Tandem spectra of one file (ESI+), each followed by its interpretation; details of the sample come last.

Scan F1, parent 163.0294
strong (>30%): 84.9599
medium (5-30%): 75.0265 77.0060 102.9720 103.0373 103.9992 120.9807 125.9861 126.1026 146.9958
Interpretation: Likely inorganic or metal-containing ion. This scan alone may not settle the call. RT = 53 s

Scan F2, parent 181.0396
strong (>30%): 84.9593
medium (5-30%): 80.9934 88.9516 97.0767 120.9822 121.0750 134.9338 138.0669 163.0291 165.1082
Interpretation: Likely inorganic or metal-containing ion. This scan alone may not settle the call. RT = 45 s

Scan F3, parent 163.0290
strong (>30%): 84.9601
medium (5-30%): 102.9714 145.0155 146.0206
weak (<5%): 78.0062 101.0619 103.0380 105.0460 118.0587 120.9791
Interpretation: Likely inorganic or metal-containing ion. RT = 44 s

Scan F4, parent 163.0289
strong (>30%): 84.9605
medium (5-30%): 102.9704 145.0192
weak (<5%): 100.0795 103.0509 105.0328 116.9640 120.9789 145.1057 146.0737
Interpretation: Likely inorganic or metal-containing ion. RT = 52 s

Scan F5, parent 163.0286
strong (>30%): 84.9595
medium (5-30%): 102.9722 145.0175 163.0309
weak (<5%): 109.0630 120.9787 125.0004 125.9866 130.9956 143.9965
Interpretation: Likely inorganic or metal-containing ion. RT = 51 s

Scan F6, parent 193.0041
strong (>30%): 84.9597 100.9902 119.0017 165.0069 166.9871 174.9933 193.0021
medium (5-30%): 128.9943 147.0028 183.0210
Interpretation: Losses from the precursor: H2O to 174.9933. RT = 47 s

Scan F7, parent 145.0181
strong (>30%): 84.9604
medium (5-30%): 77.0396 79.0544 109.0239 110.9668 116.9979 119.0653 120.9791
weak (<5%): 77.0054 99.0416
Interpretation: Likely inorganic or metal-containing ion. RT = 54 s

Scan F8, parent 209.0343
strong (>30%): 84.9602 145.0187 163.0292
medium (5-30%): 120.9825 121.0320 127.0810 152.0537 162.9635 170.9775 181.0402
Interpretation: Losses from the precursor: CO to 181.0402, CH2O2 to 163.0292, CH2O2 + H2O to 145.0187. RT = 53 s

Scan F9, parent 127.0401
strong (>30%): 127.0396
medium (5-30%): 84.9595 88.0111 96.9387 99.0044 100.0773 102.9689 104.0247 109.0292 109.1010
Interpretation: Ion formula probably C6H7O3+. This scan alone may not settle the call. RT = 54 s

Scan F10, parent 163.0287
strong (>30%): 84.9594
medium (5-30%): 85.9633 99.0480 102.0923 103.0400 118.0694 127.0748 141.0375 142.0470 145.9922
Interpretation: Likely inorganic or metal-containing ion. RT = 45 s

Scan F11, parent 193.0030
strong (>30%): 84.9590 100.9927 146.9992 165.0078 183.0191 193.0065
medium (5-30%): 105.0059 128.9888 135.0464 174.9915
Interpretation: Losses from the precursor: H2O to 174.9915, CO to 165.0078. RT = 46 s

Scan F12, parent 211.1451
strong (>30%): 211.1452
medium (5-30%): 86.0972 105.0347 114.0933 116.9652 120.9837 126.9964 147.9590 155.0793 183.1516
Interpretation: Ion formula probably C11H19N2O2+. RT = 54 s

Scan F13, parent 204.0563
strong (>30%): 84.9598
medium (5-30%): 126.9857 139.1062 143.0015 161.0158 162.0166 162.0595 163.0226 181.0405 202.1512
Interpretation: Unknown. RT = 42 s

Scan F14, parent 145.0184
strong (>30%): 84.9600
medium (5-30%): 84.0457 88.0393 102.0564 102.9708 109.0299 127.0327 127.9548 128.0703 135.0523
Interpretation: Likely inorganic or metal-containing ion. This scan alone may not settle the call. RT = 51 s

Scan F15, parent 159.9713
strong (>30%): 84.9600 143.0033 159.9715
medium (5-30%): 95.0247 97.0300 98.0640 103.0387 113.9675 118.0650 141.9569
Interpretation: Ion formula probably C4H2NO4S+. This scan alone may not settle the call. Much of the strong signal is not assigned to this ion. RT = 45 s

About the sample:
Acquired on: maXis
Run type: blank
Title: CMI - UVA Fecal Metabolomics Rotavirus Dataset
